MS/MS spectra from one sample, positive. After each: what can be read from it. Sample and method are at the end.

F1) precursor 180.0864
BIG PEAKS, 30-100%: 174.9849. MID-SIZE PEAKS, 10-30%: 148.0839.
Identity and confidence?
Tentative composition C6H14NO5+. Another ion of the same compound would help confirm this. Much of the strong signal is not assigned to this ion. The spectrum may be mixed. Elutes at 13.6 min. CE 35.

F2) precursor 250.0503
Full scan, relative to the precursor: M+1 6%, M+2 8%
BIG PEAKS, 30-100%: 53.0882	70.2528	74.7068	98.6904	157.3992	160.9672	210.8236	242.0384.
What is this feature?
Ion formula C7H17KNO4S+; adduct and structure open. Another ion of the same compound would help confirm this. Much of the strong signal is not assigned to this ion. Elutes at 13.6 min. CE 35.

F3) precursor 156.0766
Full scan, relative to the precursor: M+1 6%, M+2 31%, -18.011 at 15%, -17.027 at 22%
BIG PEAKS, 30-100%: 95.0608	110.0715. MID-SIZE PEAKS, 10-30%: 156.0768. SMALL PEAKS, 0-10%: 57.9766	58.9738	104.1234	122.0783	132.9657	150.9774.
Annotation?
Neutral losses: CH2O2 to 110.0715. [M+H]+ of C6H9N3O2; a weak lead is histidine, NC(Cc1c[nH]cn1)C(=O)O or something close to it. Confidence 0.53. Elutes at 13.7 min. CE 35.
Structure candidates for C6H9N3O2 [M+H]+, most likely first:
histidine, NC(Cc1c[nH]cn1)C(=O)O (0.48)
3-Imidazolyl-alanine, NC(Cc1ncc[nH]1)C(=O)O (0.06)
Cc1ncc(N)n1CC(=O)O (in silico) (0.04)
something else (0.42)

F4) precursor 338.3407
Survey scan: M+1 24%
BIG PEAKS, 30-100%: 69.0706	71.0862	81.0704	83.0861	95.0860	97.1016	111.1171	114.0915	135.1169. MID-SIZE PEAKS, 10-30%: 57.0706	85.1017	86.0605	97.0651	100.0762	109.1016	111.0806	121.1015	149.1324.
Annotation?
C22H44NO+; most likely C22H43NO as [M+H]+. No structure assigned. Confidence 0.94. Elutes at 13.7 min. CE 35.

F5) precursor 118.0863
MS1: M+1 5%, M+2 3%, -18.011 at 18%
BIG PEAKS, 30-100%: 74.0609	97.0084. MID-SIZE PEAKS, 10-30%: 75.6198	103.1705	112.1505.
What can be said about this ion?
Ion formula C5H12NO2+; adduct and structure open. Much of the strong signal is not assigned to this ion. Elutes at 13.8 min. CE 35.

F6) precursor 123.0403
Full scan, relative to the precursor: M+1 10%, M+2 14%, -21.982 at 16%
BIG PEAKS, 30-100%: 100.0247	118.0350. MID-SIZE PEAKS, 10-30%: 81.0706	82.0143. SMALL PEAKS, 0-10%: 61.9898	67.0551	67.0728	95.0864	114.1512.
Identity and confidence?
Probably not a sample metabolite as such: magnesium adduct ion, MgC4H7N2O+. Confidence 0.92. Elutes at 13.8 min. CE 35.

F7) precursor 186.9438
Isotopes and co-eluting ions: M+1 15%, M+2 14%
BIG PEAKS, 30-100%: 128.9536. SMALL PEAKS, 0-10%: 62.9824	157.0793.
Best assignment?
Reads as inorganic or metal-containing ion. Confidence 0.80. Elutes at 13.9 min. CE 35.

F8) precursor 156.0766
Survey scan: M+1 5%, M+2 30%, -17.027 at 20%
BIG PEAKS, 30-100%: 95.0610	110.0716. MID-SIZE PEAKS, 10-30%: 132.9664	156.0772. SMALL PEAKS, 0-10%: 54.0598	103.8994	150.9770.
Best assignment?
Neutral losses: CH2O2 to 110.0716. [M+H]+ of C6H9N3O2; a weak lead is histidine, NC(Cc1c[nH]cn1)C(=O)O or something close to it. Confidence 0.54. Elutes at 14.3 min. CE 35.
Structure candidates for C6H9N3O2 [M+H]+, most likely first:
histidine, NC(Cc1c[nH]cn1)C(=O)O (0.48)
3-Imidazolyl-alanine, NC(Cc1ncc[nH]1)C(=O)O (0.06)
Cc1ncc(N)n1CC(=O)O (in silico) (0.04)
something else (0.42)

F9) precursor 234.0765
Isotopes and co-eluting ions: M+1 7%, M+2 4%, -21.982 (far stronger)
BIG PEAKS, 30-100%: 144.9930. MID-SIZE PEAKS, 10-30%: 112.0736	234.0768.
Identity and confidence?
C7H17NNaO4S+; most likely C7H17NO4S as [M+Na]+. No structure assigned. A better scan would help confirm this. Confidence 0.84. Elutes at 14.3 min. CE 35.
Structure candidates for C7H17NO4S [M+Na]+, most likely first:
C[N+](C)(CCO)CCCS(=O)(=O)[O-] (0.43)
something else (0.57)

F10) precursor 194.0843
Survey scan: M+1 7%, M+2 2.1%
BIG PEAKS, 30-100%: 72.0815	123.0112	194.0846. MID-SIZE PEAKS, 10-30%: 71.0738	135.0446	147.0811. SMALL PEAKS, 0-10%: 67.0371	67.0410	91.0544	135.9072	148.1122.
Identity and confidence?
[M+H-H2O]+ of C7H17NO4S; a weak lead is 3-[2-hydroxypropyl(methyl)amino]propane-1-sulfonic acid, CC(O)CN(C)CCCS(=O)(=O)O or something close to it. Confidence 0.50. Elutes at 14.3 min. CE 35.
Structure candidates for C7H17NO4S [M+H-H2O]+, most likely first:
3-[2-hydroxypropyl(methyl)amino]propane-1-sulfonic acid, CC(O)CN(C)CCCS(=O)(=O)O (0.27)
C[N+](C)(CCO)CCCS(=O)(=O)[O-] (0.03)
something else (0.70)

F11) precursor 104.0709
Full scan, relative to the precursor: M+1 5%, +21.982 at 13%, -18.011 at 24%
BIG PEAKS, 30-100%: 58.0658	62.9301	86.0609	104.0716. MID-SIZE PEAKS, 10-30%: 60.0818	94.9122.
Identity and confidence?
Neutral losses: H2O to 86.0609, CO2 to 60.0818, CH2O2 to 58.0658. C4H10NO2+; most likely C4H9NO2 as [M+H]+. No structure assigned. Confidence 0.77. Elutes at 14.4 min. CE 35.
Structure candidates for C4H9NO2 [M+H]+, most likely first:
3-aminoisobutanoic acid, CC(CN)C(=O)O (0.10)
methyl 2-hydroxypropanimidate, COC(=N)C(C)O (0.03)
something else (0.87)

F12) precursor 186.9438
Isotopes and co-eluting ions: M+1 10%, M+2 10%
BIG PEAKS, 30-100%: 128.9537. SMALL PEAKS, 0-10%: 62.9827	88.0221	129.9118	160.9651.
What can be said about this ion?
Reads as inorganic or metal-containing ion. Confidence 0.80. Elutes at 14.4 min. CE 35.

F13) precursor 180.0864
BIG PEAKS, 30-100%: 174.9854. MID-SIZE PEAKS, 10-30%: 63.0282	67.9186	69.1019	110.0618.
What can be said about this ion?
Tentative composition C6H14NO5+. Much of the strong signal is not assigned to this ion. The spectrum may be mixed. Elutes at 14.4 min. CE 35.

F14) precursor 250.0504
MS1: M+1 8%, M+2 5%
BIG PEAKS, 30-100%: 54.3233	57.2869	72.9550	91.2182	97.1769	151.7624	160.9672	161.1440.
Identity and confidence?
Ion formula C7H17KNO4S+; adduct and structure open. Another ion of the same compound would help confirm this. Much of the strong signal is not assigned to this ion. Elutes at 14.4 min. CE 35.

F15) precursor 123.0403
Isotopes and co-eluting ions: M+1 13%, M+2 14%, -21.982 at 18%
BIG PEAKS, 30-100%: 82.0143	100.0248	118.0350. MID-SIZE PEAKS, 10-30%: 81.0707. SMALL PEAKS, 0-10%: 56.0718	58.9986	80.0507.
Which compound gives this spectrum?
Probably not a sample metabolite as such: magnesium adduct ion, MgC4H7N2O+. Confidence 0.92. Elutes at 14.6 min. CE 35.

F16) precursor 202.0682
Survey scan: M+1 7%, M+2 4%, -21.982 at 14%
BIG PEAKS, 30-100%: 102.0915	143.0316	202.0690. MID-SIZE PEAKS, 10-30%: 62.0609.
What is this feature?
[M+Na]+ of C6H13NO5; best candidate, uncertain: 2-amino-3,4,5,6-tetrahydroxyhexanal, NC(C=O)C(O)C(O)C(O)CO. Likely class: Organooxygen compounds. Confidence 0.62. Elutes at 14.7 min. CE 35.
Structure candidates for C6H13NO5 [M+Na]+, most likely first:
2-amino-3,4,5,6-tetrahydroxyhexanal, NC(C=O)C(O)C(O)C(O)CO (0.62)
Glucosamine, NC1C(O)OC(CO)C(O)C1O (0.07)
6-iminohexane-1,2,3,4,5-pentol, N=CC(O)C(O)C(O)C(O)CO (0.04)
something else (0.27)

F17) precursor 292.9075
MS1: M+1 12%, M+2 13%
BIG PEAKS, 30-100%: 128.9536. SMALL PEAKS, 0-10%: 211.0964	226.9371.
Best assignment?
Reads as inorganic or metal-containing ion. Confidence 0.65. Elutes at 14.8 min. CE 35.

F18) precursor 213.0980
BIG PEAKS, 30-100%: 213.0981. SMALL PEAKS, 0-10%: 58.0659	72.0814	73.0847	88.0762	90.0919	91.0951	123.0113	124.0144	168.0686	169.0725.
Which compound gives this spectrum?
Ion formula C7H18NO4S+; adduct and structure open. What was isolated is the M+1 isotope of that ion. Confidence 0.98. Elutes at 14.9 min. CE 35.

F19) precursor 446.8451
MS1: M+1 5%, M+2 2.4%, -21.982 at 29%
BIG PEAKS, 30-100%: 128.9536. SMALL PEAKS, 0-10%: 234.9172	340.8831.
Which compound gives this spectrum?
Reads as inorganic or metal-containing ion. Confidence 0.80. Elutes at 15.1 min. CE 35.

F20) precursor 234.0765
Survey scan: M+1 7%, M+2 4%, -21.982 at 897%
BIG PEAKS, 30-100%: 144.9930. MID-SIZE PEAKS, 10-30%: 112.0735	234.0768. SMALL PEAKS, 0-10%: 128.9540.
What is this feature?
Tentative composition C7H17NNaO4S+. Confidence 0.68. Elutes at 15.1 min. CE 35.
Structure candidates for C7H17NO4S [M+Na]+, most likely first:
C[N+](C)(CCO)CCCS(=O)(=O)[O-] (0.39)
something else (0.61)

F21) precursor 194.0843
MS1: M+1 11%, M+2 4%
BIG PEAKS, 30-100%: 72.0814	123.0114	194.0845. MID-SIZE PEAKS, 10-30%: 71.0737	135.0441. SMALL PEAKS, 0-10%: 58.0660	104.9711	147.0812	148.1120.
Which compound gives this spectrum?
[M+H-H2O]+ of C7H17NO4S; a weak lead is 3-[2-hydroxypropyl(methyl)amino]propane-1-sulfonic acid, CC(O)CN(C)CCCS(=O)(=O)O or something close to it. Confidence 0.50. Elutes at 15.1 min. CE 35.
Structure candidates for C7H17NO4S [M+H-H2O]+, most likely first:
3-[2-hydroxypropyl(methyl)amino]propane-1-sulfonic acid, CC(O)CN(C)CCCS(=O)(=O)O (0.27)
C[N+](C)(CCO)CCCS(=O)(=O)[O-] (0.03)
something else (0.70)

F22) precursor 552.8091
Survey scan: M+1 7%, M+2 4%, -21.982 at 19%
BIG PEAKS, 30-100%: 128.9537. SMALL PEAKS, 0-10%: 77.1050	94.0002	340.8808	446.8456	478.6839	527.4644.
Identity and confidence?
Reads as inorganic or metal-containing ion. Confidence 0.80. Elutes at 15.1 min. CE 35.

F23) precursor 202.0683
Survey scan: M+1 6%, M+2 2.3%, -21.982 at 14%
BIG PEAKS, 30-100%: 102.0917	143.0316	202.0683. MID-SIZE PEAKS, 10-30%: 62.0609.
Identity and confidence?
[M+Na]+ of C6H13NO5; best candidate, uncertain: 2-amino-3,4,5,6-tetrahydroxyhexanal, NC(C=O)C(O)C(O)C(O)CO. Confidence 0.62. Elutes at 15.2 min. CE 35.
Structure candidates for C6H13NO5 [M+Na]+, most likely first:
2-amino-3,4,5,6-tetrahydroxyhexanal, NC(C=O)C(O)C(O)C(O)CO (0.62)
Glucosamine, NC1C(O)OC(CO)C(O)C1O (0.07)
6-iminohexane-1,2,3,4,5-pentol, N=CC(O)C(O)C(O)C(O)CO (0.04)
something else (0.27)

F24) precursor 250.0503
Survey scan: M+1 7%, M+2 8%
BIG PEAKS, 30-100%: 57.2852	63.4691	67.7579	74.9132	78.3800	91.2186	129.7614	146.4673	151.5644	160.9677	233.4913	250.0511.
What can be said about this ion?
Ion formula C7H17KNO4S+; adduct and structure open. Another ion of the same compound would help confirm this. Much of the strong signal is not assigned to this ion. Elutes at 15.2 min. CE 35.

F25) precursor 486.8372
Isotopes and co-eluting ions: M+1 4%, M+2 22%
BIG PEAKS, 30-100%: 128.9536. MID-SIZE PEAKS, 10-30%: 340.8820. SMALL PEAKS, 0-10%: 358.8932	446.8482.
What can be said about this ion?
Reads as inorganic or metal-containing ion. Confidence 0.80. Elutes at 15.2 min. CE 35.

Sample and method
Organism or sample type: Homo sapiens
Acquired on: Thermo Q Exactive Orbitrap
Treatment: IL-2 and IL-15 stimulation
Time: day 3
Material: primary NK cells from blood
Project: Primary human and mouse NK cell metabolomics
Accession: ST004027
